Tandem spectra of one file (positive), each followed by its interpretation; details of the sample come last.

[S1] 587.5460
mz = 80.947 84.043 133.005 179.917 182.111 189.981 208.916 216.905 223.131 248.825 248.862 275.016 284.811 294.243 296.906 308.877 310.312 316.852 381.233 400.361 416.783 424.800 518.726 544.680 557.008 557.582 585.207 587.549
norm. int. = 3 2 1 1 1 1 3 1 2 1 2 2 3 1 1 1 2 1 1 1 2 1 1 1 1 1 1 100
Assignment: Composition C36H72N2NaO2+; not identified further. Another ion of the same compound would help confirm this. Elutes at 13.0 min.

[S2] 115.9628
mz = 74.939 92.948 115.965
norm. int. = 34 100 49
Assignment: Reads as inorganic or metal-containing ion. A better scan would help confirm this. (p = 0.78). Elutes at 13.5 min.

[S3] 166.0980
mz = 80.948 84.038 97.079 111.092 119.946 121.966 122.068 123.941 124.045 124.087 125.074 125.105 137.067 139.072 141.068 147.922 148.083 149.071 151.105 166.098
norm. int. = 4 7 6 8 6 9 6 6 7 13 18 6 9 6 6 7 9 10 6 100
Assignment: Mass differences fit NH3 to 149.071, C2H2O to 124.087. Low-mass fragments fit 111.092 C6H11N2+. Elutes at 13.2 min.

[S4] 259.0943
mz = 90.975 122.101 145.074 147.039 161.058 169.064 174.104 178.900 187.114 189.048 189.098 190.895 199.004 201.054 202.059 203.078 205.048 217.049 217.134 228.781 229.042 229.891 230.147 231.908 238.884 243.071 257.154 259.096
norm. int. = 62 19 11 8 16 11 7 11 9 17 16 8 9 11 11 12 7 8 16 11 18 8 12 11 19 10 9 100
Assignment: Best ion formula, uncertain: C15H15O4+. A better scan would help confirm this. Some main peaks are unassigned, so the spectrum may be mixed. Elutes at 13.3 min.

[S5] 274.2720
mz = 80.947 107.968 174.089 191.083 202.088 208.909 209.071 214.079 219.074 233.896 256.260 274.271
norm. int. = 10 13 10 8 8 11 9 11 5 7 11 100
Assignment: Best ion formula, uncertain: C16H36NO2+. A better scan would help confirm this. Elutes at 13.1 min.

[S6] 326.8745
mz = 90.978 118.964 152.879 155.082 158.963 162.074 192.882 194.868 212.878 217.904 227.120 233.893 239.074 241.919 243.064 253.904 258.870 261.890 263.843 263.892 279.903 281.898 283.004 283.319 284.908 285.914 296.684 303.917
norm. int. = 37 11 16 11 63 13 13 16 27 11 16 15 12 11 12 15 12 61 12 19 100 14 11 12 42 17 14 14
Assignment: Reads as inorganic or metal-containing ion. A better scan would help confirm this. (p = 0.69). Elutes at 13.5 min.

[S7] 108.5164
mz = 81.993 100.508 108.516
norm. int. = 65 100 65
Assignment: Reads as inorganic or metal-containing ion. A better scan would help confirm this. (p = 0.71). Elutes at 13.3 min.

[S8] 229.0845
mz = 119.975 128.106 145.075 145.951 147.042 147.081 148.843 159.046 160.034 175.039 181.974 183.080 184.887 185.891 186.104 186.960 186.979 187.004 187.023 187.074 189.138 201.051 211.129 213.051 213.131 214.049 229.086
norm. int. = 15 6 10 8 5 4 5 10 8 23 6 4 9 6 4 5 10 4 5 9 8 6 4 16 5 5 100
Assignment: Best ion formula, uncertain: C14H13O3+. Elutes at 12.8 min.

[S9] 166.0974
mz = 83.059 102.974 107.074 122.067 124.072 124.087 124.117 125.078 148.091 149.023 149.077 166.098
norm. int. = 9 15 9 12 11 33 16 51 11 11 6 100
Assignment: Composition C8H12N3O+; not identified further. A better scan would help confirm this. Elutes at 12.8 min.

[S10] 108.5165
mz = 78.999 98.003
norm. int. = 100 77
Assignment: Reads as inorganic or metal-containing ion. A better scan would help confirm this. (p = 0.72). Elutes at 13.4 min.

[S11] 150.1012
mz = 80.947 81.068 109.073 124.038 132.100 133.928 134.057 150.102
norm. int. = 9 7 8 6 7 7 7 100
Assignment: Best ion formula, uncertain: C8H12N3+. A better scan would help confirm this. Elutes at 12.9 min.

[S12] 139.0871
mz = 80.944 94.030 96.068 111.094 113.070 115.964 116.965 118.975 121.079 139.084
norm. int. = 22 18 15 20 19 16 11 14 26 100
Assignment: Best ion formula, uncertain: C7H11N2O+. A better scan would help confirm this. Elutes at 13.5 min.

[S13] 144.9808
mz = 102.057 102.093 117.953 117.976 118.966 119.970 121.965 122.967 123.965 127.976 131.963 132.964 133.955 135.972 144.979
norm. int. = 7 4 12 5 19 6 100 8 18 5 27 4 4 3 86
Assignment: Reads as inorganic or metal-containing ion. (p = 0.80). Elutes at 13.3 min.

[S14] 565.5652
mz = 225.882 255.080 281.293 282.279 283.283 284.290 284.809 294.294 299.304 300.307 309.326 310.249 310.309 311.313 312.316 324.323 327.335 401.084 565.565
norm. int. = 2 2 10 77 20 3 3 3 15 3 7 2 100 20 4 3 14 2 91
annotation = - - [C18H37N2+] [C18H36NO+] - - - - [C18H39N2O+] - [C20H41N2+] - [C20H40NO+] - - - [C20H43N2O+] - [C36H73N2O2+ precursor]
Assignment: [M+H]+ of C36H72N2O2; probably N-[2-(hexadecanoylamino)ethyl]octadecanamide, CCCCCCCCCCCCCCCCCC(=O)NCCNC(=O)CCCCCCCCCCCCCCC or a near isomer. (p = 0.72). Elutes at 13.0 min.
Possible structures for C36H72N2O2 [M+H]+ (probability): N-[2-(hexadecanoylamino)ethyl]octadecanamide, CCCCCCCCCCCCCCCCCC(=O)NCCNC(=O)CCCCCCCCCCCCCCC 0.72 | not listed 0.28

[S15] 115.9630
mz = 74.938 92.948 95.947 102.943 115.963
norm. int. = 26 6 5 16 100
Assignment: Reads as inorganic or metal-containing ion. A better scan would help confirm this. (p = 0.75). Elutes at 13.0 min.

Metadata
Organism or sample type: Citrus sinensis
Mass spectrometer: maXis 4G
Preparation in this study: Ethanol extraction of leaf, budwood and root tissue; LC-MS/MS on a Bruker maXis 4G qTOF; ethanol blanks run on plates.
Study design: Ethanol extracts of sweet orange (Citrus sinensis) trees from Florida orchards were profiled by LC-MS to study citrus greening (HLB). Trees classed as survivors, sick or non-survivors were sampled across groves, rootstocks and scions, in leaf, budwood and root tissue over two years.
Strain: Valencia scion
Disease rating: 3
Material: Budwood
Setting: orchard grove
Genotype: rootstock Swingle
Extract: ethanol
Data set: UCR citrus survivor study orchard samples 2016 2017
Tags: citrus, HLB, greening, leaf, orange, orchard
